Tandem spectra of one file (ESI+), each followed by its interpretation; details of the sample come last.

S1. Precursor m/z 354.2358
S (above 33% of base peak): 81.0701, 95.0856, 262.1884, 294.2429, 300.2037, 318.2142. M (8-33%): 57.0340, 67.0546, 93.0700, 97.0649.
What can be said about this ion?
Ion formula probably C20H33O5+. The selected precursor is its M+1 isotope peak. Retention time: 5.6 min.

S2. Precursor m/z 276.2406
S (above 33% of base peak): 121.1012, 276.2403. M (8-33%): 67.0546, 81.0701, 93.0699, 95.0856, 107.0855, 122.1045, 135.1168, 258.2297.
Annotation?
Ion formula probably C19H31O+. The selected precursor is its M+1 isotope peak. Retention time: 7.5 min.

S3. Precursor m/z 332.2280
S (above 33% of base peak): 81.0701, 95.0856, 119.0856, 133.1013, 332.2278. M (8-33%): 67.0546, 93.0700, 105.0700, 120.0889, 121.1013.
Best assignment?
By mass alone: 119.0856 C9H11+, 105.0700 C8H9+, 95.0856 C7H11+, 93.0700 C7H9+, 81.0701 C6H9+, 67.0546 C5H7+. No confident formula. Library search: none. Retention time: 7.5 min.

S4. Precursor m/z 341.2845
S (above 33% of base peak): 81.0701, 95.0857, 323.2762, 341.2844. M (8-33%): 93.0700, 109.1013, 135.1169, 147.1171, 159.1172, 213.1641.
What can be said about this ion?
Ion formula C24H37O+; adduct and structure open. Retention time: 6.7 min.
Structure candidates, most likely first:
CC(CCC=O)C1CCC2C3CCC4CC(O)CCC4(C)C3=CCC12C as [M+H-H2O]+ 0.04
CC(=O)CCCC1CCC2C3CC=C4CC(O)CCC4(C)C3CCC12C as [M+H-H2O]+ 0.03
Lithocholic acid, CC(CCC(=O)O)C1CCC2C3CCC4CC(O)CCC4(C)C3CCC12C as [M+H-2H2O]+ 0.03
not listed 0.90
Fragment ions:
m/z 341.2844 precursor
m/z 213.1641 C16H21+ loss of C8H16O
m/z 109.1013 C8H13+
m/z 95.0857 C7H11+
m/z 93.0700 C7H9+
m/z 81.0701 C6H9+

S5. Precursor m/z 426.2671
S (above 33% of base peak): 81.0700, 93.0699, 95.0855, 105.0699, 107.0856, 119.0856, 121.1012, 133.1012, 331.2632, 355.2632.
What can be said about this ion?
Ion formula probably C23H40NO4S+. Retention time: 5.0 min.
Fragment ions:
m/z 331.2632 C22H35O2+ loss of CH5NO2S
m/z 119.0856 C9H11+
m/z 107.0856 C8H11+
m/z 105.0699 C8H9+
m/z 95.0855 C7H11+
m/z 93.0699 C7H9+
m/z 81.0700 C6H9+

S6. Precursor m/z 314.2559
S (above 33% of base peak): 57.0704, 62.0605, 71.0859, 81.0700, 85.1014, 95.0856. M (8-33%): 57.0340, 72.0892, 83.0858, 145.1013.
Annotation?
Ion formula probably C22H33O+. The selected precursor is its M+1 isotope peak. Retention time: 7.7 min.

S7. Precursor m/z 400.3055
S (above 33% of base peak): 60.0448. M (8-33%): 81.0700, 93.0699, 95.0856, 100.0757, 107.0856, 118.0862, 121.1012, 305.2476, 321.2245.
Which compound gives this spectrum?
Ion formula probably C22H42NO5+. This ion alone may not settle the call. Retention time: 4.7 min.
Fragment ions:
m/z 305.2476 C20H33O2+ loss of C2H9NO3
m/z 118.0862 C5H12NO2+
m/z 107.0856 C8H11+
m/z 100.0757 C5H10NO+
m/z 95.0856 C7H11+
m/z 93.0699 C7H9+
m/z 81.0700 C6H9+
m/z 60.0448 C2H6NO+

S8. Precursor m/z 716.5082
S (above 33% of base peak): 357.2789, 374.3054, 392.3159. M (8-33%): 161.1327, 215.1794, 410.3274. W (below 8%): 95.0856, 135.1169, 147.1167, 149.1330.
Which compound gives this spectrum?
By mass alone: 161.1327 C12H17+, 149.1330 C11H17+, 95.0856 C7H11+. Tentative formulas, best first: C42H70NO8+ (97% of fragment height). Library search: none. Retention time: 4.6 min.

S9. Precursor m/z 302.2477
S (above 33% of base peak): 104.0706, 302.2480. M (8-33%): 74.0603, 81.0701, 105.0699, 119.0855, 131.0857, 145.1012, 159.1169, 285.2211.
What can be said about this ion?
Ion formula probably C20H32NO+. Retention time: 5.2 min.
Fragment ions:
m/z 302.2480 precursor
m/z 285.2211 C20H29O+ loss of NH3
m/z 119.0855 C9H11+ loss of C11H21NO
m/z 105.0699 C8H9+ loss of C12H23NO
m/z 81.0701 C6H9+
m/z 74.0603 C3H8NO+

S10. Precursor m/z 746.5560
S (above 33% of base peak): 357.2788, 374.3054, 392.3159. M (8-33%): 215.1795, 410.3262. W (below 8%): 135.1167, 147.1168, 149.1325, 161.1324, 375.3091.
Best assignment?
Tentative formulas, best first: C44H76NO8+ (97% of fragment height). The first would be C44H75NO8 as [M+H]+. Under C44H76NO8+: assigned ions: 410.3262 C24H44NO4+, 392.3159 C24H42NO3+, 374.3054 C24H40NO2+, 357.2788 C24H37O2+, 215.1795 C16H23+, 161.1324 C12H17+, 149.1325 C11H17+. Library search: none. Retention time: 4.6 min.

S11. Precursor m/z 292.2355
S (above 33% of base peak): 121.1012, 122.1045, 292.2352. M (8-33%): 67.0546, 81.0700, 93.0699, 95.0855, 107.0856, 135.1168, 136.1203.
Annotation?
Ion formula C19H31O2+; adduct and structure open. Class: Fatty Acyls. The selected precursor is its M+1 isotope peak. Retention time: 7.7 min.

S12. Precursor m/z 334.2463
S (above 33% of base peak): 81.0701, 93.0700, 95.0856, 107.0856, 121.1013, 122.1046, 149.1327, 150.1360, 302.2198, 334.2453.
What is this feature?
Ion formula C21H33O3+; adduct and structure open. The selected precursor is its M+1 isotope peak. Retention time: 7.3 min.

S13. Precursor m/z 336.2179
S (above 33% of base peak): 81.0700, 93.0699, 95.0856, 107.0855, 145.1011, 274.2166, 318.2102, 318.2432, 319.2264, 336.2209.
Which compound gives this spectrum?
Ion formula probably C19H30NO4+. Retention time: 4.6 min.
Fragment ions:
m/z 336.2209 precursor
m/z 274.2166 C18H28NO+ loss of CH2O3
m/z 107.0855 C8H11+
m/z 95.0856 C7H11+
m/z 93.0699 C7H9+
m/z 81.0700 C6H9+

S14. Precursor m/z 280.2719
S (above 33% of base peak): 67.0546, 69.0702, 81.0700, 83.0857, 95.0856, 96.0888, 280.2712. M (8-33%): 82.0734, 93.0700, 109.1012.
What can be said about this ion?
Ion formula probably C19H35O+. The selected precursor is its M+1 isotope peak. Retention time: 7.5 min.

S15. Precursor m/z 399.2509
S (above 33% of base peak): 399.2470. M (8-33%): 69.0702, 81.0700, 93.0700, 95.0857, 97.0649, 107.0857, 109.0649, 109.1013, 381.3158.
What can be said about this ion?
By mass alone: 109.1013 C8H13+, 109.0649 C7H9O+, 107.0857 C8H11+, 97.0649 C6H9O+, 95.0857 C7H11+, 93.0700 C7H9+, 81.0700 C6H9+, 69.0702 C5H9+. No confident formula. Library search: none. Retention time: 7.8 min.

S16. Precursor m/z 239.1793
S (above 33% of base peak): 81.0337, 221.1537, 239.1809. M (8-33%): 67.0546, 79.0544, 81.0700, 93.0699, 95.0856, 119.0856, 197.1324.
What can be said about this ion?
Ion formula C18H23+; adduct and structure open. A better scan would help confirm this. Retention time: 5.4 min.
Fragment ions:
m/z 239.1809 precursor
m/z 197.1324 C15H17+ loss of C3H6
m/z 119.0856 C9H11+ loss of C9H12
m/z 95.0856 C7H11+ loss of C11H12
m/z 93.0699 C7H9+ loss of C11H14
m/z 81.0700 C6H9+ loss of C12H14
m/z 79.0544 C6H7+ loss of C12H16
m/z 67.0546 C5H7+ loss of C13H16

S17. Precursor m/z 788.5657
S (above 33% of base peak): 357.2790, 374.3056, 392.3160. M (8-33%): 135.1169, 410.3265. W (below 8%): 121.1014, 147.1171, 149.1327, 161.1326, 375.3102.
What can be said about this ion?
By mass alone: 161.1326 C12H17+, 149.1327 C11H17+. No confident formula. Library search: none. Retention time: 4.6 min.

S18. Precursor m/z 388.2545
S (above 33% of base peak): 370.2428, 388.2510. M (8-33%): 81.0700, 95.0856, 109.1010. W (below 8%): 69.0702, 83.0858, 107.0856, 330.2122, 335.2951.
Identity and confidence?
Likely formula C22H36O4 ([M+Na]+, ion C22H36NaO4+). The selected precursor is its M+1 isotope peak. Retention time: 7.3 min.

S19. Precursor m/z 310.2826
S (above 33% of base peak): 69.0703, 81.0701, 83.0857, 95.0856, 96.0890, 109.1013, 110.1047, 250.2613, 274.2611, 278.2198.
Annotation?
Ion formula C20H37O2+; adduct and structure open. Class: Fatty Acyls. The selected precursor is its M+1 isotope peak. Retention time: 6.7 min.

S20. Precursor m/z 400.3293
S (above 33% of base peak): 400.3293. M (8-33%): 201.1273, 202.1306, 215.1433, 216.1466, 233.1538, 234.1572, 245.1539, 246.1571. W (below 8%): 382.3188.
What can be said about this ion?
Ion formula probably C27H43O2+. Class: Steroids and steroid derivatives. The selected precursor is its M+1 isotope peak. Retention time: 7.5 min.

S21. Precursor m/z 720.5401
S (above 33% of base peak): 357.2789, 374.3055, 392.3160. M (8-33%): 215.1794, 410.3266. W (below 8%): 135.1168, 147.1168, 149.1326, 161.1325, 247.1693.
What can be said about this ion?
Ion formula probably C42H74NO8+. Retention time: 4.6 min.
Fragment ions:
m/z 410.3266 C24H44NO4+
m/z 392.3160 C24H42NO3+
m/z 374.3055 C24H40NO2+
m/z 357.2789 C24H37O2+
m/z 247.1693 C16H23O2+
m/z 215.1794 C16H23+
m/z 161.1325 C12H17+
m/z 149.1326 C11H17+

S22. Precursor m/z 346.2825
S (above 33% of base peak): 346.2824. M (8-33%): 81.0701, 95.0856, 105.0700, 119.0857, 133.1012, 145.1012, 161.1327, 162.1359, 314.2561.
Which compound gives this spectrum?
Likely the lipid FA 22:4;O methyl ester (C23H38O3, [M+H-H2O]+). The selected precursor is its M+1 isotope peak. Retention time: 7.7 min.

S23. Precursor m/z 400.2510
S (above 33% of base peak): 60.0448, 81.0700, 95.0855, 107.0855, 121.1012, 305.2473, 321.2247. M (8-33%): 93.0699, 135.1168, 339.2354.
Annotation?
Tentative formulas, best first: C21H38NO4S+ (100% of fragment height). The first would be C21H37NO4S as [M+H]+. Under C21H38NO4S+: assigned ions: 339.2354 C20H35O2S+, 321.2247 C20H33OS+, 305.2473 C20H33O2+, 107.0855 C8H11+, 95.0855 C7H11+, 93.0699 C7H9+, 81.0700 C6H9+, 60.0448 C2H6NO+. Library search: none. Retention time: 4.7 min.

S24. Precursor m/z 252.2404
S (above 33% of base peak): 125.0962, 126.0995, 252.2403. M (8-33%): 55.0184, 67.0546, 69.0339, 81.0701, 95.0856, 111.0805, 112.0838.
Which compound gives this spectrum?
Ion formula C17H31O+; adduct and structure open. The selected precursor is its M+1 isotope peak. Retention time: 7.2 min.

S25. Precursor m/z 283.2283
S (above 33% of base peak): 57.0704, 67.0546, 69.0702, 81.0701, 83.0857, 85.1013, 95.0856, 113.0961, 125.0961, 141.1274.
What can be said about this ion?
Tentatively the lipid FA 16:2;O methyl ester (C17H30O3, [M+H]+). Retention time: 7.1 min.
Fragment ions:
m/z 141.1274 C9H17O+ loss of C8H14O2
m/z 125.0961 C8H13O+ loss of C9H18O2
m/z 113.0961 C7H13O+ loss of C10H18O2
m/z 95.0856 C7H11+ loss of C10H20O3
m/z 85.1013 C6H13+ loss of C11H18O3
m/z 83.0857 C6H11+
m/z 81.0701 C6H9+
m/z 69.0702 C5H9+
m/z 67.0546 C5H7+
m/z 57.0704 C4H9+

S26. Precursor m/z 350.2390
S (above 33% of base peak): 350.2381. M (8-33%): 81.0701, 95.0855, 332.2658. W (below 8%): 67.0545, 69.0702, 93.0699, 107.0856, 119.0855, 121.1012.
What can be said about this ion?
By mass alone: 119.0855 C9H11+, 107.0856 C8H11+, 95.0855 C7H11+, 93.0699 C7H9+, 81.0701 C6H9+, 69.0702 C5H9+, 67.0545 C5H7+. No confident formula. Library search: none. Retention time: 6.4 min.

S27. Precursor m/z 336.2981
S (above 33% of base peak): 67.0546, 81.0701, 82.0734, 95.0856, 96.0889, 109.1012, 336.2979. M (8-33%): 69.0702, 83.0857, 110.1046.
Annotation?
Ion formula probably C22H39O2+. The selected precursor is its M+1 isotope peak. Retention time: 6.4 min.

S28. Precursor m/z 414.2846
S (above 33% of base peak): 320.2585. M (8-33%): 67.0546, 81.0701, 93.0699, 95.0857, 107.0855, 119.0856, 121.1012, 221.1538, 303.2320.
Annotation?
Ion formula probably C22H40NO6+. Retention time: 4.5 min.
Fragment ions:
m/z 320.2585 C20H34NO2+ loss of C2H6O4
m/z 303.2320 C20H31O2+ loss of C2H9NO4
m/z 221.1538 C14H21O2+ loss of C8H19NO4
m/z 119.0856 C9H11+
m/z 107.0855 C8H11+
m/z 95.0857 C7H11+
m/z 93.0699 C7H9+
m/z 81.0701 C6H9+
m/z 67.0546 C5H7+

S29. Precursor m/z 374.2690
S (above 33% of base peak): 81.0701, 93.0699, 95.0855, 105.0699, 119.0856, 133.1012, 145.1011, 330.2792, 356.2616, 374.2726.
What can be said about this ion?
Precursor loses CO2 to 330.2792. By mass alone: 119.0856 C9H11+, 105.0699 C8H9+, 95.0855 C7H11+, 93.0699 C7H9+, 81.0701 C6H9+. No confident formula. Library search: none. Retention time: 5.9 min.

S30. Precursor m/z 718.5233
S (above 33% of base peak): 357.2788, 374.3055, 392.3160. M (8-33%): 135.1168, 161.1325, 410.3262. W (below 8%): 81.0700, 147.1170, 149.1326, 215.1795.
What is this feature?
By mass alone: 161.1325 C12H17+, 149.1326 C11H17+, 81.0700 C6H9+. Tentative formulas, best first: C42H72NO8+ (93% of fragment height). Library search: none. Retention time: 4.6 min.

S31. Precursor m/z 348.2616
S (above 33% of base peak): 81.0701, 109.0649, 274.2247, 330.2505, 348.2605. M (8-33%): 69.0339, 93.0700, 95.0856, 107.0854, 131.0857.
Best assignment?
Ion formula C22H35O3+; adduct and structure open. The selected precursor is its M+1 isotope peak. Retention time: 5.8 min.

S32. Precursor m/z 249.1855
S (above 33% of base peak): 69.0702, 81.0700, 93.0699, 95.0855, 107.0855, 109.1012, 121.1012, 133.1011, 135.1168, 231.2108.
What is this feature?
Ion formula probably C16H25O2+. A better scan would help confirm this. Retention time: 6.9 min.
Fragment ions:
m/z 109.1012 C8H13+ loss of C8H12O2
m/z 107.0855 C8H11+ loss of C8H14O2
m/z 95.0855 C7H11+ loss of C9H14O2
m/z 93.0699 C7H9+ loss of C9H16O2
m/z 81.0700 C6H9+ loss of C10H16O2
m/z 69.0702 C5H9+ loss of C11H16O2

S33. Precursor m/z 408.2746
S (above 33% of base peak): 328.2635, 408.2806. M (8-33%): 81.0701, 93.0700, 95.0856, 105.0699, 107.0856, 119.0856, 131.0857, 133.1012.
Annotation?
Likely formula C23H37NO5 ([M+H]+, ion C23H38NO5+). Retention time: 5.6 min.
Fragment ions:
m/z 328.2635 C22H34NO+ loss of CH4O4
m/z 119.0856 C9H11+
m/z 107.0856 C8H11+
m/z 105.0699 C8H9+
m/z 95.0856 C7H11+
m/z 93.0700 C7H9+
m/z 81.0701 C6H9+

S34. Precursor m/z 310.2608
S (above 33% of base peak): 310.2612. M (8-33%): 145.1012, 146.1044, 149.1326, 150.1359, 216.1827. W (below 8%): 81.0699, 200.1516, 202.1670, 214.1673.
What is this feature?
By mass alone: 81.0699 C6H9+. No confident formula. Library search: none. Retention time: 5.5 min.

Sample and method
Source given for the study: environmental samples
MS platform: Q Exactive
Sample: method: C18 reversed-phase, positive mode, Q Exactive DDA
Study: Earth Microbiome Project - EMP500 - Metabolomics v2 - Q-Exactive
